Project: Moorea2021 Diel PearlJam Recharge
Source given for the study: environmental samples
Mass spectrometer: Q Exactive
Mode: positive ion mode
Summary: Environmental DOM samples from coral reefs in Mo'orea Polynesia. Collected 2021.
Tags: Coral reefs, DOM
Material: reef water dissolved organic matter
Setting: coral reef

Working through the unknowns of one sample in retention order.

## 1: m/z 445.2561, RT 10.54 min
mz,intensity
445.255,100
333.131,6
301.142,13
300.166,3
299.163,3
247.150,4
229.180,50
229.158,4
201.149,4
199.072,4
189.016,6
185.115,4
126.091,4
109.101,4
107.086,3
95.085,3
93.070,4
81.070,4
Ion C24H38NaO6+, likely [M+Na]+ of C24H38O6; structure open. Confidence 0.85.
Peak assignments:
81.070 C6H9+
93.070 C7H9+
95.085 C7H11+
107.086 C8H11+
109.101 C8H13+
185.115 C8H18NaO3+
189.016 C8H6NaO4+
199.072 C11H12NaO2+
201.149 C11H21O3+
229.180 C13H25O3+
301.142 C16H22NaO4+
333.131 C16H22NaO6+
445.255 C24H38NaO6+ precursor

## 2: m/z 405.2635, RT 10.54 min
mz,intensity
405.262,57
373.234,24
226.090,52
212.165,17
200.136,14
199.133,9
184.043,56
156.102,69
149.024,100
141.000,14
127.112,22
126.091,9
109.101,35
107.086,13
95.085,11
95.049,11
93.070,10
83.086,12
Ion C24H37O5+, likely [M+H]+ of C24H36O5; structure open.

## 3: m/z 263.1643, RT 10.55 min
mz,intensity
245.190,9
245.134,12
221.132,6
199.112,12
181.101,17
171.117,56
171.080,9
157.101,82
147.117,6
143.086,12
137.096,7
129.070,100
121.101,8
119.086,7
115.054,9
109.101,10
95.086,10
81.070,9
Ion C16H23O3+, likely [M+H]+ of C16H22O3; structure open. Confidence 0.77.
Peak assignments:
81.070 C6H9+
95.086 C7H11+
109.101 C8H13+
115.054 C9H7+
119.086 C9H11+
121.101 C9H13+
129.070 C10H9+
137.096 C9H13O+
143.086 C11H11+
147.117 C11H15+
157.101 C12H13+
171.117 C13H15+
181.101 C14H13+
199.112 C14H15O+

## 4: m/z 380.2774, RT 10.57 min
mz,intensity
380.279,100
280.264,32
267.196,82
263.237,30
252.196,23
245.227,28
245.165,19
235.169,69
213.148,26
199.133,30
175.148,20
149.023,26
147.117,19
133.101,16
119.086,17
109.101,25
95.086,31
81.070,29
Best ion formula, uncertain: C20H39NNaO4+. Another ion of the same compound would help confirm this. Confidence 0.86.
Peak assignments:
81.070 C6H9+
95.086 C7H11+
109.101 C8H13+
119.086 C9H11+
133.101 C10H13+
147.117 C11H15+
175.148 C13H19+
199.133 C11H19O3+
213.148 C12H21O3+
245.227 C18H29+
252.196 C15H26NO2+
263.237 C18H31O+
267.196 C16H27O3+
280.264 C18H34NO+
380.279 C20H39NNaO4+ precursor

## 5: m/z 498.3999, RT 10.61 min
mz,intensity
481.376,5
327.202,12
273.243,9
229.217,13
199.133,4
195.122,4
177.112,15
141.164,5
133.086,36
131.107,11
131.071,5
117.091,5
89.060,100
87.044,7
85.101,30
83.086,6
[M+NH4]+ of C25H52O8; a weak lead is CCCCCCCCCCCOCCOCCOCCOCCOCCOCCOCCO or something close to it. Likely class: Organooxygen compounds. Confidence 0.50.
Peak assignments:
83.086 C6H11+
85.101 C6H13+
87.044 C4H7O2+
89.060 C4H9O2+
117.091 C6H13O2+
131.071 C6H11O3+
131.107 C7H15O2+
133.086 C6H13O3+
141.164 C10H21+
177.112 C8H17O4+
195.122 C8H19O5+
199.133 C11H19O3+
229.217 C14H29O2+
273.243 C16H33O3+
327.202 C14H31O8+

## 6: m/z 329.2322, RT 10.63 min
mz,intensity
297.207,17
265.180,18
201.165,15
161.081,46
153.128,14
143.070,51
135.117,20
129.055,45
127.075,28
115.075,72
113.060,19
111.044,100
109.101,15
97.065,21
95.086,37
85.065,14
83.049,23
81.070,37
Ion C18H33O5+, likely [M+H]+ of C18H32O5; structure open. Confidence 0.84.
Peak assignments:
81.070 C6H9+
83.049 C5H7O+
85.065 C5H9O+
95.086 C7H11+
97.065 C6H9O+
109.101 C8H13+
111.044 C6H7O2+
113.060 C6H9O2+
115.075 C6H11O2+
127.075 C7H11O2+
129.055 C6H9O3+
135.117 C10H15+
143.070 C7H11O3+
153.128 C10H17O+
161.081 C7H13O4+
265.180 C16H25O3+

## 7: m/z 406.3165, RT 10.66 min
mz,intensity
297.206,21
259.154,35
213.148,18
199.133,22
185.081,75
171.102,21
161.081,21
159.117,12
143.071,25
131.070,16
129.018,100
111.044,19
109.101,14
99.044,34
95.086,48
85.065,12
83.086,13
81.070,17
Ion C21H44NO6+, likely [M+NH4]+ of C21H40O6; structure open. This scan alone may not settle the call. Confidence 0.91.
Peak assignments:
81.070 C6H9+
83.086 C6H11+
85.065 C5H9O+
95.086 C7H11+
99.044 C5H7O2+
109.101 C8H13+
111.044 C6H7O2+
129.018 C5H5O4+
131.070 C6H11O3+
143.071 C7H11O3+
159.117 C12H15+
161.081 C7H13O4+
171.102 C9H15O3+
185.081 C9H13O4+
199.133 C11H19O3+
213.148 C12H21O3+
Candidates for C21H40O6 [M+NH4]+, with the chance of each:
CCCCOCCOCCOC(=O)CCCCCCCCCCCC(=O)O (in silico), p=0.15
other, p=0.85

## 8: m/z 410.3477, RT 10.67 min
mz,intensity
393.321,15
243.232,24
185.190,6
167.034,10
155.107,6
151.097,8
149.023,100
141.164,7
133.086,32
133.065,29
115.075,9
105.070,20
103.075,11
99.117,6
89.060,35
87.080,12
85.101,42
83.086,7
Ion C21H48NO6+, likely [M+NH4]+ of C21H44O6; structure open. Confidence 0.99.
Peak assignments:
83.086 C6H11+
85.101 C6H13+
87.080 C5H11O+
99.117 C7H15+
103.075 C5H11O2+
105.070 C8H9+
115.075 C6H11O2+
133.065 C9H9O+
141.164 C10H21+
151.097 C6H15O4+
155.107 C9H15O2+
185.190 C12H25O+
393.321 C21H45O6+

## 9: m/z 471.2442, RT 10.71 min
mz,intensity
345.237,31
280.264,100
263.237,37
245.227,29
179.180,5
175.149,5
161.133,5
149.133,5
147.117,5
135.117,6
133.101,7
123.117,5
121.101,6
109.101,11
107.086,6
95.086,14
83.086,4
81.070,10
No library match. No confident formula. Small ions: 161.133 C12H17+, 147.117 C11H15+, 135.117 C10H15+, 133.101 C10H13+, 123.117 C9H15+, 121.101 C9H13+, 109.101 C8H13+, 107.086 C8H11+, 95.086 C7H11+, 81.070 C6H9+.

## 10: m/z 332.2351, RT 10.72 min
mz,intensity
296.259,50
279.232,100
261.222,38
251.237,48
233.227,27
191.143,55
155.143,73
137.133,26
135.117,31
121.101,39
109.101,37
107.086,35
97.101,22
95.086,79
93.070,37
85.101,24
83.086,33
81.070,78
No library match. No confident formula. Mass differences fit HCl to 296.259. Small ions: 155.143 C10H19O+, 137.133 C10H17+, 135.117 C10H15+, 121.101 C9H13+, 109.101 C8H13+, 107.086 C8H11+, 97.101 C7H13+, 95.086 C7H11+, 93.070 C7H9+, 85.101 C6H13+, 83.086 C6H11+, 81.070 C6H9+.

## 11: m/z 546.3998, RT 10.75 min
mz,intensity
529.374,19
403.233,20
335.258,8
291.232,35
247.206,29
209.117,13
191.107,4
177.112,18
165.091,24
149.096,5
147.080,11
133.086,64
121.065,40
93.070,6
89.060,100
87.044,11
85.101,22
[M+NH4]+ of C29H52O8; a weak lead is CCCCCCCCCc1ccc(OCCOCCOCCOCCOCCOCCOCCO)cc1 or something close to it. Confidence 0.52.
Peak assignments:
85.101 C6H13+
87.044 C4H7O2+
93.070 C7H9+
121.065 C8H9O+
147.080 C10H11O+
149.096 C10H13O+
165.091 C10H13O2+
191.107 C12H15O2+
209.117 C12H17O3+
247.206 C17H27O+
291.232 C19H31O2+
403.233 C20H35O8+
529.374 C29H53O8+
Candidates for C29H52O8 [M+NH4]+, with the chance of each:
CCCCCCCCCc1ccc(OCCOCCOCCOCCOCCOCCOCCO)cc1, p=0.22
CCCCCCC(C)(C)c1ccc(OCCOCCOCCOCCOCCOCCOCCO)cc1, p=0.18
other, p=0.60

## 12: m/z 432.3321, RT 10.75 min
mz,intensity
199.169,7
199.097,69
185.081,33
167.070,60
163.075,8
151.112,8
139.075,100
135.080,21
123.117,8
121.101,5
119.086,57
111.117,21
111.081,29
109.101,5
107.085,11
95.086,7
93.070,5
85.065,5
Best ion formula, uncertain: C23H46NO6+. Another ion of the same compound would help confirm this. Confidence 0.86.
Peak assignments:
85.065 C5H9O+
93.070 C7H9+
95.086 C7H11+
107.085 C8H11+
109.101 C8H13+
111.081 C7H11O+
111.117 C8H15+
119.086 C9H11+
121.101 C9H13+
123.117 C9H15+
135.080 C9H11O+
139.075 C8H11O2+
151.112 C10H15O+
163.075 C10H11O2+
167.070 C9H11O3+
185.081 C9H13O4+
199.097 C10H15O4+
199.169 C12H23O2+

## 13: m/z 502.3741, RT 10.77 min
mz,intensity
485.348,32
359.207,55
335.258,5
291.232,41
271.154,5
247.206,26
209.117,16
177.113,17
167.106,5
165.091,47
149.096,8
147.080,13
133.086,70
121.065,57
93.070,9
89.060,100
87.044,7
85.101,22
[M+NH4]+ of C27H48O7; a weak lead is CCCCCCCCCc1ccc(OCCOCCOCCOCCOCCOCCO)cc1 or something close to it. Confidence 0.51.
Peak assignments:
85.101 C6H13+
87.044 C4H7O2+
93.070 C7H9+
121.065 C8H9O+
147.080 C10H11O+
149.096 C10H13O+
165.091 C10H13O2+
167.106 C10H15O2+
209.117 C12H17O3+
247.206 C17H27O+
271.154 C14H23O5+
359.207 C18H31O7+
485.348 C27H49O7+
Candidates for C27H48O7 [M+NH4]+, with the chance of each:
CCCCCCC(C)(C)c1ccc(OCCOCCOCCOCCOCCOCCO)cc1, p=0.21
CCCCCCCCCc1ccc(OCCOCCOCCOCCOCCOCCO)cc1, p=0.14
other, p=0.65

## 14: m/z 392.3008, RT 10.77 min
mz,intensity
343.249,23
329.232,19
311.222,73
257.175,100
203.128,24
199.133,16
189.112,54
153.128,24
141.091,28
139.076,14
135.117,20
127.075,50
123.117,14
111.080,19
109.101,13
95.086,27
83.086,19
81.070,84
Ion C20H42NO6+, likely [M+NH4]+ of C20H38O6; structure open. Likely class: Fatty Acyls. Confidence 0.93.
Peak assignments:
81.070 C6H9+
83.086 C6H11+
95.086 C7H11+
109.101 C8H13+
111.080 C7H11O+
123.117 C9H15+
127.075 C7H11O2+
135.117 C10H15+
139.076 C8H11O2+
141.091 C8H13O2+
153.128 C10H17O+
189.112 C9H17O4+
199.133 C11H19O3+
203.128 C10H19O4+
311.222 C18H31O4+
329.232 C18H33O5+
343.249 C19H35O5+

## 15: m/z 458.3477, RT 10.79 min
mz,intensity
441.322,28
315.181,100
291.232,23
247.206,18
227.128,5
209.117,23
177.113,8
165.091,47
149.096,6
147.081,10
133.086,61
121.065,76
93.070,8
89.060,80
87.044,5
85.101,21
[M+NH4]+ of C25H44O6; a weak lead is CCCCCCCCCc1ccc(OCCOCCOCCOCCOCCO)cc1 or something close to it. Confidence 0.51.
Peak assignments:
85.101 C6H13+
87.044 C4H7O2+
93.070 C7H9+
121.065 C8H9O+
147.081 C10H11O+
149.096 C10H13O+
165.091 C10H13O2+
209.117 C12H17O3+
227.128 C12H19O4+
247.206 C17H27O+
315.181 C16H27O6+
441.322 C25H45O6+
Candidates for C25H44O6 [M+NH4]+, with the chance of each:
CCCCCCC(C)(C)c1ccc(OCCOCCOCCOCCOCCO)cc1, p=0.28
CCCCCCCCCc1ccc(OCCOCCOCCOCCOCCO)cc1, p=0.14
other, p=0.58

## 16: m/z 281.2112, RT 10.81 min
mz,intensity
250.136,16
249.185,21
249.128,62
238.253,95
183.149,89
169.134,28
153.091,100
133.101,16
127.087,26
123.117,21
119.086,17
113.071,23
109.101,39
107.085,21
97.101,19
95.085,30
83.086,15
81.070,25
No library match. No confident formula. Mass differences fit CH4O to 249.185. Small ions: 153.091 C9H13O2+, 133.101 C10H13+, 123.117 C9H15+, 119.086 C9H11+, 109.101 C8H13+, 107.085 C8H11+, 97.101 C7H13+, 95.085 C7H11+, 83.086 C6H11+, 81.070 C6H9+.

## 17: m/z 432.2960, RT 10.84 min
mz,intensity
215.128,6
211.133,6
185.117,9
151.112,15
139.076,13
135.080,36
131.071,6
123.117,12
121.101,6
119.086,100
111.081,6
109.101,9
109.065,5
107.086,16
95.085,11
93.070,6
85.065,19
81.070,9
Best ion formula, uncertain: C22H42NO7+. Confidence 0.72.
Peak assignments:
81.070 C6H9+
85.065 C5H9O+
93.070 C7H9+
95.085 C7H11+
107.086 C8H11+
109.065 C7H9O+
109.101 C8H13+
111.081 C7H11O+
119.086 C9H11+
121.101 C9H13+
123.117 C9H15+
131.071 C6H11O3+
135.080 C9H11O+
139.076 C8H11O2+
151.112 C10H15O+
185.117 C10H17O3+
211.133 C12H19O3+
215.128 C11H19O4+

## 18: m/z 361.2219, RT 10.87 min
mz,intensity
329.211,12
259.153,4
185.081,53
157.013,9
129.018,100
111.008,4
[M+H]+ of C18H32O7; probably Tributyl citrate, CCCCOC(=O)CC(O)(CC(=O)OCCCC)C(=O)OCCCC or a near isomer. Confidence 0.81.
Peak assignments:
111.008 C5H3O3+
129.018 C5H5O4+
157.013 C6H5O5+
185.081 C9H13O4+
259.153 C13H23O5+
Candidates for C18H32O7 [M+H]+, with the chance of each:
Tributyl citrate, CCCCOC(=O)CC(O)(CC(=O)OCCCC)C(=O)OCCCC, p=0.44
tris(2-methylpropyl) 2-hydroxypropane-1,2,3-tricarboxylate, CC(C)COC(=O)CC(O)(CC(=O)OCC(C)C)C(=O)OCC(C)C, p=0.11
5-hexoxy-3-hexoxycarbonyl-3-hydroxy-5-oxopentanoic acid, CCCCCCOC(=O)CC(O)(CC(=O)O)C(=O)OCCCCCC, p=0.07
CCCCCCOC(=O)CC(O)(CC(=O)OCCCCCC)C(=O)O, p=0.06
tributyl 1-hydroxypropane-1,2,3-tricarboxylate, CCCCOC(=O)CC(C(=O)OCCCC)C(O)C(=O)OCCCC, p=0.05
other, p=0.27

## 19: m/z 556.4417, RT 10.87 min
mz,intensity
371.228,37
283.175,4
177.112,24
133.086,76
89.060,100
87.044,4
[M+NH4]+ of C28H58O9; probably Octaethylene glycol monododecyl ether, CCCCCCCCCCCCOCCOCCOCCOCCOCCOCCOCCOCCO or a near isomer. Confidence 0.75.
Peak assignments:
87.044 C4H7O2+
89.060 C4H9O2+
133.086 C6H13O3+
177.112 C8H17O4+
283.175 C12H27O7+
371.228 C16H35O9+
Candidates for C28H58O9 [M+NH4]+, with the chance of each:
Octaethylene glycol monododecyl ether, CCCCCCCCCCCCOCCOCCOCCOCCOCCOCCOCCOCCO, p=0.75
other, p=0.25

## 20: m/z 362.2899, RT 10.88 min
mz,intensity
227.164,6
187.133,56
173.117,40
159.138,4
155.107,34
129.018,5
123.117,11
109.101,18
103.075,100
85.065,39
Ion C19H40NO5+, likely [M+NH4]+ of C19H36O5; structure open. Confidence 0.84.
Peak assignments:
85.065 C5H9O+
103.075 C5H11O2+
109.101 C8H13+
123.117 C9H15+
129.018 C5H5O4+
155.107 C9H15O2+
159.138 C9H19O2+
173.117 C9H17O3+
187.133 C10H19O3+

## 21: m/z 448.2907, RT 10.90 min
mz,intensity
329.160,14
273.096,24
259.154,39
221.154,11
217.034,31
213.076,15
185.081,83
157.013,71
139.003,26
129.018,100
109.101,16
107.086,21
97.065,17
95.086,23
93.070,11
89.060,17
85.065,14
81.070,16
Best ion formula, uncertain: C22H42NO8+. Confidence 0.57.
Peak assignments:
81.070 C6H9+
85.065 C5H9O+
89.060 C4H9O2+
93.070 C7H9+
95.086 C7H11+
97.065 C6H9O+
107.086 C8H11+
109.101 C8H13+
129.018 C5H5O4+
157.013 C6H5O5+
185.081 C9H13O4+
213.076 C10H13O5+
217.034 C8H9O7+
221.154 C14H21O2+
259.154 C13H23O5+

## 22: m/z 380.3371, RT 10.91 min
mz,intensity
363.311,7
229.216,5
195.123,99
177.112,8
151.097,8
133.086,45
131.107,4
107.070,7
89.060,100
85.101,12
[M+NH4]+ of C20H42O5; a weak lead is 3,6,9,12-Tetraoxatetracosan-1-ol, CCCCCCCCCCCCOCCOCCOCCOCCO or something close to it. Confidence 0.68.
Peak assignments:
85.101 C6H13+
107.070 C4H11O3+
131.107 C7H15O2+
151.097 C6H15O4+
195.123 C8H19O5+
363.311 C20H43O5+
Candidates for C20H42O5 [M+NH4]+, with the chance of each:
3,6,9,12-Tetraoxatetracosan-1-ol, CCCCCCCCCCCCOCCOCCOCCOCCO, p=0.68
2-[2-[2-(2-dodecan-2-yloxyethoxy)ethoxy]ethoxy]ethanol, CCCCCCCCCCC(C)OCCOCCOCCOCCO, p=0.09
2-[2-[2-(2-dodecan-3-yloxyethoxy)ethoxy]ethoxy]ethanol, CCCCCCCCCC(CC)OCCOCCOCCOCCO, p=0.06
other, p=0.17

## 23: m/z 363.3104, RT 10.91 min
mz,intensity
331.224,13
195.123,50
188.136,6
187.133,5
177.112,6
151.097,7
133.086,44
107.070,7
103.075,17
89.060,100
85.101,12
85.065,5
[M+H]+ of C20H42O5; a weak lead is 3,6,9,12-Tetraoxatetracosan-1-ol, CCCCCCCCCCCCOCCOCCOCCOCCO or something close to it. Confidence 0.56.
Peak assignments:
85.065 C5H9O+
85.101 C6H13+
103.075 C5H11O2+
107.070 C4H11O3+
151.097 C6H15O4+
187.133 C10H19O3+
195.123 C8H19O5+
Candidates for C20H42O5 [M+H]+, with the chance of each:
3,6,9,12-Tetraoxatetracosan-1-ol, CCCCCCCCCCCCOCCOCCOCCOCCO, p=0.29
2-[2-[2-[2-(3-methylundecoxy)ethoxy]ethoxy]ethoxy]ethanol, CCCCCCCCC(C)CCOCCOCCOCCOCCO, p=0.03
other, p=0.68

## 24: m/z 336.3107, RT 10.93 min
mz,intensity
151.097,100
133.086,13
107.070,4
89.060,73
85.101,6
[M+NH4]+ of C18H38O4; probably Triethylene Glycol Monododecyl Ether, CCCCCCCCCCCCOCCOCCOCCO or a near isomer. Confidence 0.72.
Peak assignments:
85.101 C6H13+
107.070 C4H11O3+
151.097 C6H15O4+
Candidates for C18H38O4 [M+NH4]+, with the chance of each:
Triethylene Glycol Monododecyl Ether, CCCCCCCCCCCCOCCOCCOCCO, p=0.72
2-[2-[2-(10-methylundecoxy)ethoxy]ethoxy]ethanol, CC(C)CCCCCCCCCOCCOCCOCCO, p=0.06
2-[2-[2-(3-methylundecoxy)ethoxy]ethoxy]ethanol, CCCCCCCCC(C)CCOCCOCCOCCO, p=0.05
2-[2-[2-(9-methylundecoxy)ethoxy]ethoxy]ethanol, CCC(C)CCCCCCCCOCCOCCOCCO, p=0.04
2-[2-[2-(5-methylundecoxy)ethoxy]ethoxy]ethanol, CCCCCCC(C)CCCCOCCOCCOCCO, p=0.03
other, p=0.10

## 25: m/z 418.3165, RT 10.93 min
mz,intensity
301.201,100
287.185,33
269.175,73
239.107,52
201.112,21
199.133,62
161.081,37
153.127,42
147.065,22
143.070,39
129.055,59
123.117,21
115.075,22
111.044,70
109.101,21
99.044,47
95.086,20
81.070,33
Ion C22H44NO6+, likely [M+NH4]+ of C22H40O6; structure open. Confidence 0.74.
Peak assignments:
81.070 C6H9+
95.086 C7H11+
99.044 C5H7O2+
109.101 C8H13+
111.044 C6H7O2+
115.075 C6H11O2+
123.117 C9H15+
129.055 C6H9O3+
143.070 C7H11O3+
147.065 C6H11O4+
153.127 C10H17O+
161.081 C7H13O4+
199.133 C11H19O3+
201.112 C10H17O4+
287.185 C15H27O5+
301.201 C16H29O5+
